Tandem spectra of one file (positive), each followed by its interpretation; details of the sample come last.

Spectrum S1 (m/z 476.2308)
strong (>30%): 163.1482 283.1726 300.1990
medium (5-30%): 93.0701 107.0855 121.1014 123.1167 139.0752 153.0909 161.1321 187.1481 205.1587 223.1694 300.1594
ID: Precursor loses C6H8O6 to 300.1990. Candidate ion formulas, none certain: C22H38NO8S+ (score 0.59, explains 96%). Under C22H38NO8S+: main product ions: 300.1990 C16H30NO2S+, 283.1726 C16H27O2S+, 223.1694 C14H23O2+, 205.1587 C14H21O+, 187.1481 C14H19+, 163.1482 C12H19+, 161.1321 C12H17+, 153.0909 C9H13O2+, 139.0752 C8H11O2+, 123.1167 C9H15+, 121.1014 C9H13+, 107.0855 C8H11+, 93.0701 C7H9+. RT = 13.1 min

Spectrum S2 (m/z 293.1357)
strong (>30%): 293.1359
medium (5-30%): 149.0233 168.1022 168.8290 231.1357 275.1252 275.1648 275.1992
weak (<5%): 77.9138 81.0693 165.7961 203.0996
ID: Best ion formula, uncertain: C20H21S+. May be an in-source fragment. RT = 12.9 min

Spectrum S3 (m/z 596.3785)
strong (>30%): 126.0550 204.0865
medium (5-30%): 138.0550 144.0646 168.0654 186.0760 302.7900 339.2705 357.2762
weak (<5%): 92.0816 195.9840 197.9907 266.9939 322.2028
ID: Tentatively CC(=O)NC1C(OC2CC3C4CCC(C(C)CCC(=O)O)C4(C)CCC3C3(C)CCC(O)CC23)OC(CO)C(O)C1O or a related isomer (C32H53NO9, [M+H]+). Estimated probability 0.52. RT = 12.7 min.
Chance of each structure for C32H53NO9 [M+H]+: 8% CC(=O)NC1C(OC2CC3C4CCC(C(C)CCC(=O)O)C4(C)CCC3C3(C)CCC(O)CC23)OC(CO)C(O)C1O | 8% CC(=O)NC1C(OC2CCC3(C)C(C2)CC(O)C2C3CCC3(C)C(C(C)CCC(=O)O)CCC23)OC(CO)C(O)C1O | 5% CC(=O)NC1C(OC2CC3CC(O)CCC3(C)C3CCC4(C)C(C(C)CCC(=O)O)CCC4C23)OC(CO)C(O)C1O | 5% CC(=O)NC1C(OC2CCC3(C)C(CCC4C3CC(O)C3(C)C(C(C)CCC(=O)O)CCC43)C2)OC(CO)C(O)C1O | 4% CC(=O)NC1C(OC2CCC3(C)C(C2)C(O)CC2C4CCC(C(C)CCC(=O)O)C4(C)CCC23)OC(CO)C(O)C1O | 70% none of these
Peak assignments: 126.0550 = C6H8NO2+ | 138.0550 = C7H8NO2+ | 144.0646 = C6H10NO3+ | 168.0654 = C8H10NO3+ | 186.0760 = C8H12NO4+ | 204.0865 = C8H14NO5+

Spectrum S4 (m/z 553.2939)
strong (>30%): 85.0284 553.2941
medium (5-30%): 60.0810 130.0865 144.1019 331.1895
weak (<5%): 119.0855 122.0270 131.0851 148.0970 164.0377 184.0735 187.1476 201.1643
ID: Candidate ion formulas, none certain: C28H45N2O7S+ (score 0.55, explains 93%). Under C28H45N2O7S+: assigned ions: 331.1895 C20H27O4+, 201.1643 C15H21+, 187.1476 C14H19+, 164.0377 C5H10NO3S+, 148.0970 C6H14NO3+, 144.1019 C7H14NO2+, 131.0851 C10H11+, 130.0865 C6H12NO2+, 122.0270 C3H8NO2S+, 119.0855 C9H11+, 85.0284 C4H5O2+, 60.0810 C3H10N+. RT = 13.2 min

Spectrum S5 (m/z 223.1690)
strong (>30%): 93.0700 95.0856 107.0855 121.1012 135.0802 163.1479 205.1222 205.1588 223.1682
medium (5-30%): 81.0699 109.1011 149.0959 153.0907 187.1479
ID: Likely formula C14H22O2 ([M+H]+, ion C14H23O2+). Estimated probability 0.88. RT = 13.2 min.
Peak assignments: 81.0699 = C6H9+ | 93.0700 = C7H9+ | 95.0856 = C7H11+ | 107.0855 = C8H11+ | 109.1011 = C8H13+ | 121.1012 = C9H13+ | 135.0802 = C9H11O+ | 149.0959 = C10H13O+ | 153.0907 = C9H13O2+ | 163.1479 = C12H19+ | 187.1479 = C14H19+ | 205.1588 = C14H21O+ | 223.1682 = precursor

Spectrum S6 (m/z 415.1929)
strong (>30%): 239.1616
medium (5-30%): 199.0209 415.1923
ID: Precursor loses C6H8O6 to 239.1616. RT = 13.0 min

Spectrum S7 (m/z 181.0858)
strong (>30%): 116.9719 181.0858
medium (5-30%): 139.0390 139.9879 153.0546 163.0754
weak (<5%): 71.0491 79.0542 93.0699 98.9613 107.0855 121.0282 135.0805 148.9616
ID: The ion is C10H13O3+. RT = 13.3 min

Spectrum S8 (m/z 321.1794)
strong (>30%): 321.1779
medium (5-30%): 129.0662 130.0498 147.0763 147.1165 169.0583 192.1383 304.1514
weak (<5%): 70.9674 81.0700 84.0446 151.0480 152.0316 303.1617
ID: Likely formula C15H26N2O4 ([M+Na]+, ion C15H26N2NaO4+). Estimated probability 0.72. RT = 12.9 min.
Peak assignments: 81.0700 = C6H9+ | 84.0446 = C4H6NO+ | 129.0662 = C5H9N2O2+ | 130.0498 = C5H8NO3+ | 147.0763 = C5H11N2O3+ | 147.1165 = C11H15+ | 151.0480 = C5H8N2NaO2+ | 152.0316 = C5H7NNaO3+ | 169.0583 = C5H10N2NaO3+ | 192.1383 = C12H18NO+ | 304.1514 = C15H23NNaO4+ | 321.1779 = precursor

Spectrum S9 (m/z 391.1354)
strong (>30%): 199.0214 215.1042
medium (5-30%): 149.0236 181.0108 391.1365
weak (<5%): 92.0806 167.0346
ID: Likely formula C18H24O8 ([M+Na]+, ion C18H24NaO8+). Estimated probability 0.83. RT = 13.0 min.
Peak assignments: 149.0236 = C8H5O3+ | 167.0346 = C8H7O4+ | 181.0108 = C6H6NaO5+ | 199.0214 = C6H8NaO6+ | 215.1042 = C12H16NaO2+ | 391.1365 = precursor

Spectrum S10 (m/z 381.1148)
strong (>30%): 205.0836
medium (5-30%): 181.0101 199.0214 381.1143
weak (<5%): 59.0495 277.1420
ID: Likely formula C16H22O9 ([M+Na]+, ion C16H22NaO9+). Estimated probability 0.78. RT = 12.8 min.
Peak assignments: 59.0495 = C3H7O+ | 181.0101 = C6H6NaO5+ | 199.0214 = C6H8NaO6+ | 205.0836 = C10H14NaO3+ | 381.1143 = precursor

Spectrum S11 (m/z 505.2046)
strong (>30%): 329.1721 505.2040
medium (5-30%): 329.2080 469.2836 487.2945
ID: Best ion formula, uncertain: C24H34NaO10+. Estimated probability 0.83. RT = 12.7 min.
Peak assignments: 329.1721 = C18H26NaO4+ | 329.2080 = C19H30NaO3+ | 505.2040 = precursor

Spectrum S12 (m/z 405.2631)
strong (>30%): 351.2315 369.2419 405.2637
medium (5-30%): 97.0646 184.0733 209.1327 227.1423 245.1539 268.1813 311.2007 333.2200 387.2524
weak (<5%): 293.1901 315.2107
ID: Tentatively 7alpha,12alpha-dihydroxy-3-oxochol-4-en-24-oate, CC(CCC(=O)O)C1CCC2C3C(O)CC4=CC(=O)CCC4(C)C3CC(O)C12C or a related isomer (C24H36O5, [M+H]+). Estimated probability 0.51. RT = 13.3 min.
Chance of each structure for C24H36O5 [M+H]+: 36% 7alpha,12alpha-dihydroxy-3-oxochol-4-en-24-oate, CC(CCC(=O)O)C1CCC2C3C(O)CC4=CC(=O)CCC4(C)C3CC(O)C12C | 12% 3alpha,12alpha-Dihydroxy-6-oxo-5beta-chol-7-en-24-oic Acid, CC(CCC(=O)O)C1CCC2C3=CC(=O)C4CC(O)CCC4(C)C3CC(O)C21C | 52% none of these
Peak assignments: 97.0646 = C6H9O+ | 209.1327 = C16H17+ | 227.1423 = C16H19O+ | 245.1539 = C16H21O2+ | 293.1901 = C21H25O+ | 311.2007 = C21H27O2+ | 315.2107 = C24H27+ | 333.2200 = C24H29O+ | 351.2315 = C24H31O2+ | 369.2419 = C24H33O3+ | 387.2524 = C24H35O4+ | 405.2637 = precursor

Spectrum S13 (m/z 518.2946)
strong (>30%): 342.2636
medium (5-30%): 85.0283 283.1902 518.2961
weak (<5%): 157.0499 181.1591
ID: Precursor loses C6H8O6 to 342.2636. Candidate ion formulas, none certain: C25H44NO10+ (score 0.50, explains 92%). Under C25H44NO10+: assigned ions: 342.2636 C19H36NO4+, 283.1902 C16H27O4+, 181.1591 C12H21O+, 157.0499 C7H9O4+, 85.0283 C4H5O2+. RT = 12.8 min

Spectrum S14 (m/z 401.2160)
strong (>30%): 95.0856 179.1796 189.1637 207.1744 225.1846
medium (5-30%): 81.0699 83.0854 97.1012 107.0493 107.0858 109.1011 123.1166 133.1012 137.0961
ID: Precursor loses C6H8O6 to 225.1846. Candidate ion formulas, none certain: C20H33O8+ (score 0.69, explains 94%). If right, neutral C20H32O8, [M+H]+. Under C20H33O8+: main product ions: 225.1846 C14H25O2+, 207.1744 C14H23O+, 189.1637 C14H21+, 179.1796 C13H23+, 137.0961 C9H13O+, 133.1012 C10H13+, 123.1166 C9H15+, 109.1011 C8H13+, 107.0858 C8H11+, 107.0493 C7H7O+, 97.1012 C7H13+, 95.0856 C7H11+, 83.0854 C6H11+, 81.0699 C6H9+. RT = 12.6 min

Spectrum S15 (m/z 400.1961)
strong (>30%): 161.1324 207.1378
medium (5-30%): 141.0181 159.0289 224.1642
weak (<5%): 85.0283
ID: Tentatively CC(C)Cc1ccc(C(C)C(=O)OC2OC(C(=O)O)C(O)C(O)C2O)cc1 or a related isomer (C19H26O8, [M+NH4]+). Estimated probability 0.52. RT = 13.4 min.
Chance of each structure for C19H26O8 [M+NH4]+: 52% CC(C)Cc1ccc(C(C)C(=O)OC2OC(C(=O)O)C(O)C(O)C2O)cc1 | 48% none of these
Peak assignments: 85.0283 = C4H5O2+ | 141.0181 = C6H5O4+ | 159.0289 = C6H7O5+ | 161.1324 = C12H17+ | 207.1378 = C13H19O2+ | 224.1642 = C13H22NO2+

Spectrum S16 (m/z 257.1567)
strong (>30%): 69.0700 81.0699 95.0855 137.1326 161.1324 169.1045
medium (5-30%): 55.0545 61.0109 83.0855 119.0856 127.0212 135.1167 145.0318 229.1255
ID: Best ion formula, uncertain: C14H25O2S+. Estimated probability 0.72. RT = 12.9 min.
Peak assignments: 55.0545 = C4H7+ | 61.0109 = C2H5S+ | 69.0700 = C5H9+ | 81.0699 = C6H9+ | 83.0855 = C6H11+ | 95.0855 = C7H11+ | 119.0856 = C9H11+ | 127.0212 = C6H7OS+ | 135.1167 = C10H15+ | 137.1326 = C10H17+ | 145.0318 = C6H9O2S+ | 161.1324 = C12H17+ | 169.1045 = C10H17S+ | 229.1255 = C12H21O2S+

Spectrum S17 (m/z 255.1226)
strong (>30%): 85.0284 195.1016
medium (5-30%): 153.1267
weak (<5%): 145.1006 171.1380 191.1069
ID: Best ion formula, uncertain: C13H19O5+. Estimated probability 0.66. RT = 12.7 min.
Peak assignments: 85.0284 = C4H5O2+ | 145.1006 = C11H13+ | 153.1267 = C10H17O+ | 171.1380 = C10H19O2+ | 191.1069 = C12H15O2+ | 195.1016 = C11H15O3+

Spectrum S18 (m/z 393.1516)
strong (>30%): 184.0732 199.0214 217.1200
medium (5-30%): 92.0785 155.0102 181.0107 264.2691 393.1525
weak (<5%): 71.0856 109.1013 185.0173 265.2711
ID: Precursor loses C6H8O6 to 217.1200. Candidate ion formulas, none certain: C18H26NaO8+ (score 0.73, explains 78%). If right, neutral C18H26O8, [M+Na]+. Under C18H26NaO8+: fragment formulas: 217.1200 C12H18NaO2+, 199.0214 C6H8NaO6+, 181.0107 C6H6NaO5+, 109.1013 C8H13+, 71.0856 C5H11+. RT = 13.4 min

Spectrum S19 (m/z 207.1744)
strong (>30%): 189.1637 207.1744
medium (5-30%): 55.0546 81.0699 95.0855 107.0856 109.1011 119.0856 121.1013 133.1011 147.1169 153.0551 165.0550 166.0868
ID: Likely formula C14H22O ([M+H]+, ion C14H23O+). Estimated probability 0.82. RT = 12.6 min.
Peak assignments: 55.0546 = C4H7+ | 81.0699 = C6H9+ | 95.0855 = C7H11+ | 107.0856 = C8H11+ | 109.1011 = C8H13+ | 119.0856 = C9H11+ | 121.1013 = C9H13+ | 133.1011 = C10H13+ | 147.1169 = C11H15+ | 189.1637 = C14H21+ | 207.1744 = precursor

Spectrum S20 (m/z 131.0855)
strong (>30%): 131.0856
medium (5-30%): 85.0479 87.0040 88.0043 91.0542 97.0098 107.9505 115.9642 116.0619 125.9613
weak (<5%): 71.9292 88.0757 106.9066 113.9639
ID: Best ion formula, uncertain: C10H11+. May be an in-source fragment. RT = 13.1 min

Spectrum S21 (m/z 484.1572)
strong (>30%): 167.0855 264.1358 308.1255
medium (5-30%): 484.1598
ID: Precursor loses C6H8O6 to 308.1255. Candidate ion formulas, none certain: C23H27NNaO9+ (score 0.59, explains 96%). If right, neutral C23H27NO9, [M+Na]+. Under C23H27NNaO9+: fragments: 308.1255 C17H19NNaO3+, 264.1358 C16H19NNaO+, 167.0855 C13H11+. RT = 13.0 min

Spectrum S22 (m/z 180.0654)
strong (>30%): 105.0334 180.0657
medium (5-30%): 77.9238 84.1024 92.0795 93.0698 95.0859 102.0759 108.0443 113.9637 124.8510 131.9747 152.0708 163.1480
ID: Likely formula C9H9NO3 ([M+H]+, ion C9H10NO3+). RT = 13.1 min

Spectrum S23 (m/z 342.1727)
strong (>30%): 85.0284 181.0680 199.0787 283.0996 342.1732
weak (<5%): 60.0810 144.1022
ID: Precursor loses C3H9N to 283.0996. Candidate ion formulas, none certain: C17H28NO4S+ (score 0.86, explains 89%). If right, neutral C17H27NO4S, [M+H]+. Under C17H28NO4S+: main product ions: 283.0996 C14H19O4S+, 199.0787 C10H15O2S+, 181.0680 C10H13OS+, 144.1022 C7H14NO2+, 85.0284 C4H5O2+, 60.0810 C3H10N+. RT = 12.7 min

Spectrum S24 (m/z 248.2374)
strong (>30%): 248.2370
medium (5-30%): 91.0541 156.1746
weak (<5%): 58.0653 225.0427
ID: Likely Benzyl-dimethyl-octylammonium, CCCCCCCC[N+](C)(C)Cc1ccccc1 (C17H30N, [M]+). Likely class: Benzene and substituted derivatives. Estimated probability 0.77. RT = 13.3 min.
Chance of each structure for C17H30N [M]+: 77% Benzyl-dimethyl-octylammonium, CCCCCCCC[N+](C)(C)Cc1ccccc1 | 23% none of these
Peak assignments: 58.0653 = C3H8N+ dimethyliminium | 91.0541 = C7H7+ benzyl/tropylium | 156.1746 = C10H22N+ | 248.2370 = precursor

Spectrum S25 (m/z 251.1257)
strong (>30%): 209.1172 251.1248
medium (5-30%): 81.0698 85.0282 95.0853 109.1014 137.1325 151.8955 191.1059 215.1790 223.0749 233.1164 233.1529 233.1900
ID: By mass alone: 137.1325 C10H17+, 109.1014 C8H13+, 95.0853 C7H11+, 85.0282 C4H5O2+, 81.0698 C6H9+. Candidate ion formulas, none certain: C12H20NaO4+ (score 0.11, explains 56%). RT = 13.1 min

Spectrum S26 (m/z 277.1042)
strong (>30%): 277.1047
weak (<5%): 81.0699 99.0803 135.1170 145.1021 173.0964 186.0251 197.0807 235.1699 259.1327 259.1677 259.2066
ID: Best ion formula, uncertain: C13H18NaO5+. Another ion of the same compound would help confirm this. Estimated probability 0.87. RT = 12.7 min.
Peak assignments: 81.0699 = C6H9+ | 99.0803 = C6H11O+ | 135.1170 = C10H15+ | 145.1021 = C11H13+ | 173.0964 = C12H13O+ | 197.0807 = C10H13O4+ | 277.1047 = precursor

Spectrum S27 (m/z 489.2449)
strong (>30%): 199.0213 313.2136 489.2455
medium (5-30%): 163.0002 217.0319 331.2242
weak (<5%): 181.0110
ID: Likely Androsterone glucuronide, CC12CCC3C(CCC4CC(OC5OC(C(=O)O)C(O)C(O)C5O)CCC43C)C1CCC2=O or a close isomer (C25H38O8, [M+Na]+). Estimated probability 0.75. RT = 13.3 min.
Chance of each structure for C25H38O8 [M+Na]+: 75% Androsterone glucuronide, CC12CCC3C(CCC4CC(OC5OC(C(=O)O)C(O)C(O)C5O)CCC43C)C1CCC2=O | 5% 5alpha-dihydrotestosterone 17-O-(beta-glucuronate), CC12CCC(=O)CC1CCC1C2CCC2(C)C(OC3OC(C(=O)O)C(O)C(O)C3O)CCC12 | 20% none of these
Peak assignments: 163.0002 = C6H4NaO4+ | 181.0110 = C6H6NaO5+ | 199.0213 = C6H8NaO6+ | 217.0319 = C6H10NaO7+ | 313.2136 = C19H30NaO2+ | 331.2242 = C19H32NaO3+ | 489.2455 = precursor

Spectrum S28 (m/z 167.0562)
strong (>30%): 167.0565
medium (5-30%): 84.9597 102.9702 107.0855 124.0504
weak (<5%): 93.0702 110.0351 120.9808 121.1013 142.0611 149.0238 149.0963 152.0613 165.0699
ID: Likely formula C6H6N4O2 ([M+H]+, ion C6H7N4O2+). RT = 12.9 min

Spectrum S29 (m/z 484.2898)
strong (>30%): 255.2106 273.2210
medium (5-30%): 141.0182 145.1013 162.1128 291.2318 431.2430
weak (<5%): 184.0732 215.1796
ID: Likely Androsterone glucuronide, CC12CCC3C(CCC4CC(OC5OC(C(=O)O)C(O)C(O)C5O)CCC43C)C1CCC2=O or a close isomer (C25H38O8, [M+NH4]+). Likely class: Steroids and steroid derivatives. Estimated probability 0.73. RT = 13.3 min.
Chance of each structure for C25H38O8 [M+NH4]+: 73% Androsterone glucuronide, CC12CCC3C(CCC4CC(OC5OC(C(=O)O)C(O)C(O)C5O)CCC43C)C1CCC2=O | 5% 5alpha-dihydrotestosterone 17-O-(beta-glucuronate), CC12CCC(=O)CC1CCC1C2CCC2(C)C(OC3OC(C(=O)O)C(O)C(O)C3O)CCC12 | 22% none of these
Peak assignments: 141.0182 = C6H5O4+ | 145.1013 = C11H13+ | 162.1128 = C7H16NO3+ | 215.1796 = C16H23+ | 255.2106 = C19H27+ | 273.2210 = C19H29O+ | 291.2318 = C19H31O2+ | 431.2430 = C25H35O6+

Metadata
Source: Homo sapiens
Treatment: nonsmokers
Method: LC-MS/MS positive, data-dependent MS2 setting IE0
Material: urine
Data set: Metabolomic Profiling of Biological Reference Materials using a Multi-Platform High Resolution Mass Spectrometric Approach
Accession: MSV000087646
